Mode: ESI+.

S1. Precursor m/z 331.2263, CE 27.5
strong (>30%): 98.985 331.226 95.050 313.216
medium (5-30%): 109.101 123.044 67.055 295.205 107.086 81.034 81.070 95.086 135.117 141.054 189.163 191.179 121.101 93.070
The ion is C21H31O3+.
Peaks:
- 67.055 C5H7+
- 81.034 C5H5O+
- 81.070 C6H9+
- 93.070 C7H9+
- 95.050 C6H7O+
- 95.086 C7H11+
- 107.086 C8H11+
- 109.101 C8H13+
- 121.101 C9H13+
- 123.044 C7H7O2+
- 135.117 C10H15+
- 141.054 C7H9O3+
- 189.163 C14H21+
- 191.179 C14H23+
- 295.205 C21H27O+ (2 H2O lost)
- 313.216 C21H29O2+ (H2O lost)
- 331.226 precursor

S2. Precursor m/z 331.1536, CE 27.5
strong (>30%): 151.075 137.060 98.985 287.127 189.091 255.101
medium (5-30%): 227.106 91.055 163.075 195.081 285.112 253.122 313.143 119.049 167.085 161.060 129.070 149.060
Likely formula C19H22O5 ([M+H]+, ion C19H23O5+).
Peaks:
- 91.055 C7H7+
- 119.049 C8H7O+
- 129.070 C10H9+
- 137.060 C8H9O2+
- 149.060 C9H9O2+
- 151.075 C9H11O2+
- 161.060 C10H9O2+
- 163.075 C10H11O2+
- 167.085 C13H11+
- 189.091 C12H13O2+
- 195.081 C14H11O+
- 227.106 C15H15O2+
- 253.122 C17H17O2+ (C2H6O3 lost)
- 255.101 C16H15O3+ (C3H8O2 lost)
- 285.112 C17H17O4+ (C2H6O lost)
- 287.127 C17H19O4+ (C2H4O lost)
- 313.143 C19H21O4+ (H2O lost)

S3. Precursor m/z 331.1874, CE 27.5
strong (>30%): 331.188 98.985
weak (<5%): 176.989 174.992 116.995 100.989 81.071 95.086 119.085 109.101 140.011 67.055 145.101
Best ion formula, uncertain: C18H28NaO4+.

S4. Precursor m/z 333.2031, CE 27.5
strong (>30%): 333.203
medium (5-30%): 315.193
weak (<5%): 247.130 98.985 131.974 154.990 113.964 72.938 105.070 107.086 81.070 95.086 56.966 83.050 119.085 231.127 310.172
Best ion formula, uncertain: C18H30NaO4+.
Peaks:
- 81.070 C6H9+
- 83.050 C5H7O+
- 95.086 C7H11+
- 105.070 C8H9+
- 107.086 C8H11+
- 119.085 C9H11+
- 247.130 C13H20NaO3+ (C5H10O lost)
- 315.193 C18H28NaO3+ (H2O lost)
- 333.203 precursor

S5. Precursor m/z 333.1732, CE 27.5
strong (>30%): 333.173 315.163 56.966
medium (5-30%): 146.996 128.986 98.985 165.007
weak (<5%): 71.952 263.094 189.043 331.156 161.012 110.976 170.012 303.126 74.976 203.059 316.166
Likely calcium adduct ion: CaC18H29O3+.

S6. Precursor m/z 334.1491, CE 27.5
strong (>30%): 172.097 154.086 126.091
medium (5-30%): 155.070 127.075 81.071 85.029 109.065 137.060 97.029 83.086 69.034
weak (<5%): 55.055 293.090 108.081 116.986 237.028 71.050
Likely formula C14H23NO8 ([M+H]+, ion C14H24NO8+).
Peaks:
- 55.055 C4H7+
- 69.034 C4H5O+
- 81.071 C6H9+
- 83.086 C6H11+
- 85.029 C4H5O2+
- 97.029 C5H5O2+
- 109.065 C7H9O+
- 126.091 C7H12NO+
- 127.075 C7H11O2+
- 137.060 C8H9O2+
- 154.086 C8H12NO2+
- 155.070 C8H11O3+
- 172.097 C8H14NO3+

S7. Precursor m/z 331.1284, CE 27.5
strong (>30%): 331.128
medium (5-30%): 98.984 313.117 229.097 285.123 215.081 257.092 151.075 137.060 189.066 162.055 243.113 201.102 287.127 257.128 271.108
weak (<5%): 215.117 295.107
Best ion formula, uncertain: C17H19N2O5+.
Peaks:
- 137.060 C8H9O2+
- 151.075 C9H11O2+
- 162.055 C9H8NO2+
- 189.066 C10H9N2O2+
- 201.102 C12H13N2O+
- 215.081 C12H11N2O2+
- 229.097 C13H13N2O2+
- 243.113 C14H15N2O2+ (C3H4O3 lost)
- 257.092 C14H13N2O3+ (C3H6O2 lost)
- 257.128 C15H17N2O2+ (C2H2O3 lost)
- 271.108 C15H15N2O3+ (C2H4O2 lost)
- 285.123 C16H17N2O3+ (CH2O2 lost)
- 295.107 C17H15N2O3+ (2 H2O lost)
- 331.128 precursor

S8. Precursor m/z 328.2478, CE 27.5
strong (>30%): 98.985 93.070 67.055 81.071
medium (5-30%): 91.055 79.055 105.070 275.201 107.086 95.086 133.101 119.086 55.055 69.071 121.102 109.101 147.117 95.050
Likely formula C18H30O4 ([M+NH4]+, ion C18H34NO4+).
Peaks:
- 55.055 C4H7+
- 67.055 C5H7+
- 69.071 C5H9+
- 79.055 C6H7+
- 81.071 C6H9+
- 91.055 C7H7+
- 93.070 C7H9+
- 95.050 C6H7O+
- 95.086 C7H11+
- 105.070 C8H9+
- 107.086 C8H11+
- 109.101 C8H13+
- 119.086 C9H11+
- 121.102 C9H13+
- 133.101 C10H13+
- 147.117 C11H15+
- 275.201 C18H27O2+ (2 H2O + NH3 lost)

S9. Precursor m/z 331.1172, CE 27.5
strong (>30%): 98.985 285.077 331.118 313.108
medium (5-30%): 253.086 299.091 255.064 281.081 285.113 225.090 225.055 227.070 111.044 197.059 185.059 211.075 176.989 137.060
The ion is C18H19O6+.
Peaks:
- 111.044 C6H7O2+
- 137.060 C8H9O2+
- 185.059 C12H9O2+
- 197.059 C13H9O2+
- 211.075 C14H11O2+
- 225.055 C14H9O3+
- 227.070 C14H11O3+
- 253.086 C16H13O3+ (C2H6O3 lost)
- 255.064 C15H11O4+ (C3H8O2 lost)
- 281.081 C17H13O4+ (CH6O2 lost)
- 285.077 C16H13O5+ (C2H6O lost)
- 285.113 C17H17O4+ (CH2O2 lost)
- 299.091 C17H15O5+ (CH4O lost)
- 313.108 C18H17O5+ (H2O lost)
- 331.118 precursor

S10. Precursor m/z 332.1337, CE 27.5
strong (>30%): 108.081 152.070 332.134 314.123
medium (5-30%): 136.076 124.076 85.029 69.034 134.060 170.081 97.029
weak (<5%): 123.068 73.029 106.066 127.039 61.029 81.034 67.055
Tentatively Pyridoxine + O-Hex, Cc1ncc(COC2OC(CO)C(O)C(O)C2O)c(CO)c1O or a related isomer (C14H21NO8, [M+H]+). Class: Pyridines and derivatives.
Candidates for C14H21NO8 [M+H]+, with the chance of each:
- Pyridoxine + O-Hex, Cc1ncc(COC2OC(CO)C(O)C(O)C2O)c(CO)c1O (0.24)
- Cc1ncc(COCC2OC(O)C(O)C(O)C2O)c(CO)c1O (0.06)
- Cc1ncc(COC2(CO)OC(CO)C(O)C2O)c(CO)c1O (0.04)
- not listed (0.66)
Peaks:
- 69.034 C4H5O+
- 85.029 C4H5O2+
- 97.029 C5H5O2+
- 108.081 C7H10N+
- 124.076 C7H10NO+
- 134.060 C8H8NO+
- 136.076 C8H10NO+
- 152.070 C8H10NO2+
- 170.081 C8H12NO3+
- 314.123 C14H20NO7+ (H2O lost)
- 332.134 precursor

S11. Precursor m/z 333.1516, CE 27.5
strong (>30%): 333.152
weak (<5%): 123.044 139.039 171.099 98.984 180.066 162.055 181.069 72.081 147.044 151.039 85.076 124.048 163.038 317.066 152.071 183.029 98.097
Precursor loses C6H10O5 to 171.099. Fragments with one fitting formula: 152.071 C8H10NO2+, 139.039 C7H7O3+, 123.044 C7H7O2+, 98.097 C6H12N+, 85.076 C4H9N2+, 72.081 C4H10N+.

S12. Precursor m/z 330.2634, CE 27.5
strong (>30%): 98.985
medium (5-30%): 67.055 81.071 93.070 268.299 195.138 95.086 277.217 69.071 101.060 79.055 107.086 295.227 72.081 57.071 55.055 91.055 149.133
The ion is C18H36NO4+.
Peaks:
- 55.055 C4H7+
- 57.071 C4H9+
- 67.055 C5H7+
- 69.071 C5H9+
- 79.055 C6H7+
- 81.071 C6H9+
- 91.055 C7H7+
- 93.070 C7H9+
- 95.086 C7H11+
- 101.060 C5H9O2+
- 107.086 C8H11+
- 149.133 C11H17+
- 277.217 C18H29O2+ (2 H2O + NH3 lost)
- 295.227 C18H31O3+ (H2O + NH3 lost)

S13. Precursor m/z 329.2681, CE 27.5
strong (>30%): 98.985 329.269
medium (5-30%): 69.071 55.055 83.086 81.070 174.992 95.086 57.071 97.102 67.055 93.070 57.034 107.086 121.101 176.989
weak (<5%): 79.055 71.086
Fragments with one fitting formula: 121.101 C9H13+, 107.086 C8H11+, 97.102 C7H13+, 95.086 C7H11+, 93.070 C7H9+, 83.086 C6H11+, 81.070 C6H9+.

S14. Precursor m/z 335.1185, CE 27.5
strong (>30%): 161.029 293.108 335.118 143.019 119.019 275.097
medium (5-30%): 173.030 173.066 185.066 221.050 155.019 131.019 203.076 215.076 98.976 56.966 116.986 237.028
Precursor loses C2H2O to 293.108, C2H4O2 to 275.097, C5H8O4 to 203.076, C6H10O5 to 173.066.

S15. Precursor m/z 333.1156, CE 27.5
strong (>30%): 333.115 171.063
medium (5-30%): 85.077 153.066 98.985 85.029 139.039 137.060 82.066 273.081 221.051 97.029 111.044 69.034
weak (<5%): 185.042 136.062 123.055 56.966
Best ion formula, uncertain: C12H22NaO9+.
Peaks:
- 69.034 C4H5O+
- 85.029 C4H5O2+
- 97.029 C5H5O2+
- 111.044 C6H7O2+
- 137.060 C8H9O2+
- 139.039 C7H7O3+
- 171.063 C6H12NaO4+
- 185.042 C6H10NaO5+
- 333.115 precursor
